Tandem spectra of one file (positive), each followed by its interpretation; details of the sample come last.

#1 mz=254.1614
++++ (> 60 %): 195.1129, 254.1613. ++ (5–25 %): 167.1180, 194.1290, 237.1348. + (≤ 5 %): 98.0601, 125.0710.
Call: Fragments: 195.1129 C10H15N2O2+, 194.1290 C10H16N3O+. Tentatively Verpacamide A, NC(N)=NCCCC1NC(=O)C2CCCN2C1=O or a related isomer (C11H19N5O2, [M+H]+). Class: Carboxylic acids and derivatives. Eluted at 0.5 min.
Chance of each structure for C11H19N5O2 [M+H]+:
  Verpacamide A, NC(N)=NCCCC1NC(=O)C2CCCN2C1=O (0.60)
  not listed (0.40)

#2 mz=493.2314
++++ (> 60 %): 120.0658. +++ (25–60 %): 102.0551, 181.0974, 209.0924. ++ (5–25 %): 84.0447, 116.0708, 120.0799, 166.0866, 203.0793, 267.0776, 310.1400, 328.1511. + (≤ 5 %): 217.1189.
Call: Likely formula C23H32N4O8 ([M+H]+, ion C23H33N4O8+). Eluted at 0.6 min.

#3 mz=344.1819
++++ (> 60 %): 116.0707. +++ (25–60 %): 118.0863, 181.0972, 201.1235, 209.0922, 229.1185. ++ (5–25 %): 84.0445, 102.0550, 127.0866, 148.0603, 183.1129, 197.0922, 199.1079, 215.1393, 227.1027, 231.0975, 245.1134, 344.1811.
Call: Neutral losses: C5H7NO3 to 215.1393. Peaks explained: 209.0922 C10H13N2O3+, 201.1235 C9H17N2O3+, 181.0972 C9H13N2O2+, 116.0707 C5H10NO2+. Likely Glu-Val-Pro, CC(C)C(NC(=O)C(N)CCC(=O)O)C(=O)N1CCCC1C(=O)O or a close isomer (C15H25N3O6, [M+H]+). Class: Carboxylic acids and derivatives. Eluted at 0.6 min.
Chance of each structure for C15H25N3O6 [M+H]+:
  Glu-Val-Pro, CC(C)C(NC(=O)C(N)CCC(=O)O)C(=O)N1CCCC1C(=O)O (0.72)
  not listed (0.28)

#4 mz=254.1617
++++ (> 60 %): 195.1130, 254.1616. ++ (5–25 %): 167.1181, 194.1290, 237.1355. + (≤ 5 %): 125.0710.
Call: Fragments: 195.1130 C10H15N2O2+, 194.1290 C10H16N3O+, 167.1181 C9H15N2O+. Tentatively Verpacamide A, NC(N)=NCCCC1NC(=O)C2CCCN2C1=O or a related isomer (C11H19N5O2, [M+H]+). Class: Carboxylic acids and derivatives. Eluted at 0.7 min.
Chance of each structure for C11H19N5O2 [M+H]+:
  Verpacamide A, NC(N)=NCCCC1NC(=O)C2CCCN2C1=O (0.60)
  not listed (0.40)

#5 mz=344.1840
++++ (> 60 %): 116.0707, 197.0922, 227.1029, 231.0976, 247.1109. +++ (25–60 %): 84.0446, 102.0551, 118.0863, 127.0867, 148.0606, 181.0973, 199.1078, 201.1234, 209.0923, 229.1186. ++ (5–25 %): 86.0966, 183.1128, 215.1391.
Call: Likely formula C15H25N3O6 ([M+H]+, ion C15H26N3O6+). This scan alone may not settle the call. Eluted at 0.7 min.
Chance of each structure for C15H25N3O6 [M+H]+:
  Glu-Val-Pro, CC(C)C(NC(=O)C(N)CCC(=O)O)C(=O)N1CCCC1C(=O)O (0.10)
  Leu-Asp-Pro, CC(C)CC(N)C(=O)NC(CC(=O)O)C(=O)N1CCCC1C(=O)O (0.09)
  Ile-Asp-Pro, CCC(C)C(N)C(=O)NC(CC(=O)O)C(=O)N1CCCC1C(=O)O (0.08)
  Asp-Ile-Pro, CCC(C)C(NC(=O)C(N)CC(=O)O)C(=O)N1CCCC1C(=O)O (0.06)
  Val-Glu-Pro, CC(C)C(N)C(=O)NC(CCC(=O)O)C(=O)N1CCCC1C(=O)O (0.04)
  not listed (0.63)

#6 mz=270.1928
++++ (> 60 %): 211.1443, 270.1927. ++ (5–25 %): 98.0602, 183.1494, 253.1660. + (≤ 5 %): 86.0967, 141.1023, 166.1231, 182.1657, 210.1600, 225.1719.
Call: Neutral losses: NH3 to 253.1660. Fragment formulas: 253.1660 C12H21N4O2+, 211.1443 C11H19N2O2+, 183.1494 C10H19N2O+, 98.0602 C5H8NO+. Tentatively cyclo(L-Leu-Arg), CC(C)CC1NC(=O)C(CCCNC(=N)N)NC1=O or a related isomer (C12H23N5O2, [M+H]+). Class: Carboxylic acids and derivatives. Eluted at 0.7 min.
Chance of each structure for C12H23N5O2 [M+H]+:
  cyclo(L-Leu-Arg), CC(C)CC1NC(=O)C(CCCNC(=N)N)NC1=O (0.36)
  CCC(C)C1NC(=O)C(CCCNC(=N)N)NC1=O (in silico) (0.08)
  not listed (0.56)

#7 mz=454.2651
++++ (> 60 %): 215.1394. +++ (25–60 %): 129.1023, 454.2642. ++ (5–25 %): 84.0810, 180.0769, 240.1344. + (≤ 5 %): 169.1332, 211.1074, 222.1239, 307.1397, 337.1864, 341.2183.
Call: Small ions: 129.1023 C6H13N2O+, 84.0810 C5H10N+. Candidate ion formulas, none certain: C21H36N5O6+ (score 0.14, explains 100%). Eluted at 0.7 min.

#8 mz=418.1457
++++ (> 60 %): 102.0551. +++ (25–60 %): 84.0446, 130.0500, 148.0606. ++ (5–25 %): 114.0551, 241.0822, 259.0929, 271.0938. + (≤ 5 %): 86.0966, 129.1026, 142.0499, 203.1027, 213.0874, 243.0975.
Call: Peaks explained: 148.0606 C5H10NO4+, 130.0500 C5H8NO3+, 102.0551 C4H8NO2+, 84.0446 C4H6NO+. Likely formula C16H23N3O10 ([M+H]+, ion C16H24N3O10+). Eluted at 0.8 min.

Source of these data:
Organism or sample type: Bacillus subtilis
Mass spectrometer: Q Exactive
Dataset: Bacillus-Fungus interaction IV
